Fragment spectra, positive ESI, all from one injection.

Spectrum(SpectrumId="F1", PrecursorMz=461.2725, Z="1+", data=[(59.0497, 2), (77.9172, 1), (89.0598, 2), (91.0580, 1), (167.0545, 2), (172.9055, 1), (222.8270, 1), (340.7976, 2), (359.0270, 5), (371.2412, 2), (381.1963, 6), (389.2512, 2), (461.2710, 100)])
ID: Tentative composition C21H42NaO9+. This spectrum alone may not be enough to confirm it. It comes off at 14.7 min.

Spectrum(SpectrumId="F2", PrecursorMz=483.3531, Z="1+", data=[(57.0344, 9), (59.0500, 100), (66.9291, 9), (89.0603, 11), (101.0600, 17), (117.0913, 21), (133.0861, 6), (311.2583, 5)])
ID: Tentatively PPG (8), CC(O)COC(C)COC(C)COC(C)COC(C)COC(C)COC(C)COC(C)CO (C24H50O9, [M+H]+). Class: Organooxygen compounds. Estimated probability 0.57. It comes off at 14.7 min.
Ranked candidates for C24H50O9 [M+H]+: PPG (8), CC(O)COC(C)COC(C)COC(C)COC(C)COC(C)COC(C)COC(C)CO (0.57) | none of these (0.43)
Peak formulas, by exact mass: 57.0344: C3H5O+ | 59.0500: C3H7O+ | 89.0603: C4H9O2+ | 101.0600: C5H9O2+ | 117.0913: C6H13O2+ | 133.0861: C6H13O3+

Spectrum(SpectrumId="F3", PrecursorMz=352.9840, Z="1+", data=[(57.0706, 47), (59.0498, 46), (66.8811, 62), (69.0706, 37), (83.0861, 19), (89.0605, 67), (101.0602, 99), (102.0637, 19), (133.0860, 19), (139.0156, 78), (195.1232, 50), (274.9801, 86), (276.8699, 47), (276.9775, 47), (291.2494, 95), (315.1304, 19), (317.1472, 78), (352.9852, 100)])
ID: By mass alone: 133.0860 C6H13O3+, 101.0602 C5H9O2+, 89.0605 C4H9O2+, 83.0861 C6H11+, 69.0706 C5H9+, 59.0498 C3H7O+, 57.0706 C4H9+. Commonly read as 133.0860 (polyethylene glycol unit), 89.0605 (polyethylene glycol unit), though other structures fit. Formula: undetermined. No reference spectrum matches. It comes off at 14.7 min.

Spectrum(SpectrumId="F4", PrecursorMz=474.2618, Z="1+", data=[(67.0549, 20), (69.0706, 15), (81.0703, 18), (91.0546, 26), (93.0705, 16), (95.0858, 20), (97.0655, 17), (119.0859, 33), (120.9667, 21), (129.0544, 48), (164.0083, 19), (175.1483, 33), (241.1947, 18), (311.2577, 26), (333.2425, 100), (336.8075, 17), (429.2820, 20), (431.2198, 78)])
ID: Tentative composition C23H41NO7P+. Estimated probability 0.72. It comes off at 14.7 min.
Peak formulas, by exact mass: 67.0549: C5H7+ | 69.0706: C5H9+ | 81.0703: C6H9+ | 91.0546: C7H7+ | 93.0705: C7H9+ | 95.0858: C7H11+ | 97.0655: C6H9O+ | 119.0859: C9H11+ | 129.0544: C6H9O3+ | 175.1483: C13H19+ | 333.2425: C21H33O3+ | 431.2198: C21H36O7P+

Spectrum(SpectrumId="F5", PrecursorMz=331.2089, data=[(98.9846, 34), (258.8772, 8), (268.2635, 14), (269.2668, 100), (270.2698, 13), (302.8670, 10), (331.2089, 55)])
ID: Composition C15H32NaO6+; not identified further. Another ion of the same compound would help confirm this. Some main peaks are unassigned, so the spectrum may be mixed. It comes off at 14.7 min.

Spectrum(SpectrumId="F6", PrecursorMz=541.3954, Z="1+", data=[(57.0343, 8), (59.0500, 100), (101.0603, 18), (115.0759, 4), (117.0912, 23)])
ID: Likely PPG (9), CC(O)COC(C)COC(C)COC(C)COC(C)COC(C)COC(C)COC(C)COC(C)CO (C27H56O10, [M+H]+). Class: Organooxygen compounds. Estimated probability 0.71. It comes off at 14.7 min.
Ranked candidates for C27H56O10 [M+H]+: PPG (9), CC(O)COC(C)COC(C)COC(C)COC(C)COC(C)COC(C)COC(C)COC(C)CO (0.71) | none of these (0.29)
Peak formulas, by exact mass: 57.0343: C3H5O+ | 59.0500: C3H7O+ | 101.0603: C5H9O2+ | 115.0759: C6H11O2+ | 117.0912: C6H13O2+

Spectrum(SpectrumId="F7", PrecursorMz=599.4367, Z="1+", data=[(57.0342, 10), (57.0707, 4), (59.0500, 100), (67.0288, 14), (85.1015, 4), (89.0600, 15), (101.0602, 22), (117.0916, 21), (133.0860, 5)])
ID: Tentatively CC(O)COC(C)COC(C)COC(C)COC(C)COCC(C)OCC(C)OCC(C)OCC(C)OCC(C)O or a related isomer (C30H62O11, [M+H]+). Class: Organooxygen compounds. Estimated probability 0.52. It comes off at 14.7 min.
Ranked candidates for C30H62O11 [M+H]+: PPG (10), CC(O)COC(C)COC(C)COC(C)COC(C)COC(C)COC(C)COC(C)COC(C)COC(C)CO (0.30) | CC(O)COC(C)COC(C)COC(C)COC(C)COCC(C)OCC(C)OCC(C)OCC(C)OCC(C)O (0.13) | none of these (0.57)
Peak formulas, by exact mass: 57.0342: C3H5O+ | 59.0500: C3H7O+ | 85.1015: C6H13+ | 89.0600: C4H9O2+ | 101.0602: C5H9O2+ | 117.0916: C6H13O2+ | 133.0860: C6H13O3+

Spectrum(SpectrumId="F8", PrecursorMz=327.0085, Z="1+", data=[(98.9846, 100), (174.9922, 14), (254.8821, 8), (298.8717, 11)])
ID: Tentative composition C9H19Cl3O4P+. It comes off at 14.7 min.

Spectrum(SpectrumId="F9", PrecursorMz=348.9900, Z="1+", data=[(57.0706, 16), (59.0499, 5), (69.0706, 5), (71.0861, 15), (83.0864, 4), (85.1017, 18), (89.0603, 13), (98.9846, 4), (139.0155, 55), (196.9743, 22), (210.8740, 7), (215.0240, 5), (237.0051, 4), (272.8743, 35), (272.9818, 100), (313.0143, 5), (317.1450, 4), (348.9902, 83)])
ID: Composition C9H18Cl3NaO4P+; not identified further. It comes off at 14.7 min.

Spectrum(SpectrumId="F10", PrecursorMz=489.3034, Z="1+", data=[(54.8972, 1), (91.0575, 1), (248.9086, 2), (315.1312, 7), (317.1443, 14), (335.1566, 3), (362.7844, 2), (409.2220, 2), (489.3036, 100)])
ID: Composition C23H46NaO9+; not identified further. Another ion of the same compound would help confirm this. It comes off at 14.7 min.

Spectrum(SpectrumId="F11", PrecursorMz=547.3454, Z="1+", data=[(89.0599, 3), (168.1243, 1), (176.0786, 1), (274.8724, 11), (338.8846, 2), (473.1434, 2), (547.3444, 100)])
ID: Composition C26H52NaO10+; not identified further. Another ion of the same compound would help confirm this. It comes off at 14.8 min.

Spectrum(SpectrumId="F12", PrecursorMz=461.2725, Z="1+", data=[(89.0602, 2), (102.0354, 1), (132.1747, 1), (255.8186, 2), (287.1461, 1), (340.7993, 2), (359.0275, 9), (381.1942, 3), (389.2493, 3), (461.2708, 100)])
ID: Reads as siloxane background ion. A better scan would help confirm this. Estimated probability 0.93. It comes off at 14.8 min.

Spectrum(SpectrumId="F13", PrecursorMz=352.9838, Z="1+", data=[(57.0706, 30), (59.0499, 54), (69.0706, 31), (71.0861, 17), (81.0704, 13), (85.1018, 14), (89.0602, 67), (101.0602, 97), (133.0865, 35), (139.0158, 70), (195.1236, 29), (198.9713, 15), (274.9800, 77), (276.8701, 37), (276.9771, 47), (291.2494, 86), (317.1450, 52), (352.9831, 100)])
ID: By mass alone: 133.0865 C6H13O3+, 101.0602 C5H9O2+, 89.0602 C4H9O2+, 85.1018 C6H13+, 81.0704 C6H9+, 71.0861 C5H11+, 69.0706 C5H9+, 59.0499 C3H7O+, 57.0706 C4H9+. Commonly read as 133.0865 (polyethylene glycol unit), 89.0602 (polyethylene glycol unit), though other structures fit. Formula: undetermined. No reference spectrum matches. It comes off at 14.8 min.

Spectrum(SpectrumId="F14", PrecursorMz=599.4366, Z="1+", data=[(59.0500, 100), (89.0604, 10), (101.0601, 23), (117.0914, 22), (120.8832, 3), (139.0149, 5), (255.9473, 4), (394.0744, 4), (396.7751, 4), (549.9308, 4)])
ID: Tentatively CC(O)COC(C)COC(C)COC(C)COC(C)COCC(C)OCC(C)OCC(C)OCC(C)OCC(C)O or a related isomer (C30H62O11, [M+H]+). Class: Organooxygen compounds. Estimated probability 0.52. It comes off at 14.8 min.
Ranked candidates for C30H62O11 [M+H]+: PPG (10), CC(O)COC(C)COC(C)COC(C)COC(C)COC(C)COC(C)COC(C)COC(C)COC(C)CO (0.30) | CC(O)COC(C)COC(C)COC(C)COC(C)COCC(C)OCC(C)OCC(C)OCC(C)OCC(C)O (0.13) | none of these (0.57)
Peak formulas, by exact mass: 59.0500: C3H7O+ | 89.0604: C4H9O2+ | 101.0601: C5H9O2+ | 117.0914: C6H13O2+

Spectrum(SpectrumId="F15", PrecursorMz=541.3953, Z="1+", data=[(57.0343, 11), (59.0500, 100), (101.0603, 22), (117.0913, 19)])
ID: Likely PPG (9), CC(O)COC(C)COC(C)COC(C)COC(C)COC(C)COC(C)COC(C)COC(C)CO (C27H56O10, [M+H]+). Class: Organooxygen compounds. Estimated probability 0.71. It comes off at 14.8 min.
Ranked candidates for C27H56O10 [M+H]+: PPG (9), CC(O)COC(C)COC(C)COC(C)COC(C)COC(C)COC(C)COC(C)COC(C)CO (0.71) | none of these (0.29)
Peak formulas, by exact mass: 57.0343: C3H5O+ | 59.0500: C3H7O+ | 101.0603: C5H9O2+ | 117.0913: C6H13O2+

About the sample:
Source: Bathymodiolus puteoserpentis
Mass spectrometer: Q Exactive
Preparation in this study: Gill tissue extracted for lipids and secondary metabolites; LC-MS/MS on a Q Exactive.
This injection: material: gill tissue
Data set: Bathymodiolus comp
Keywords: metabolomics
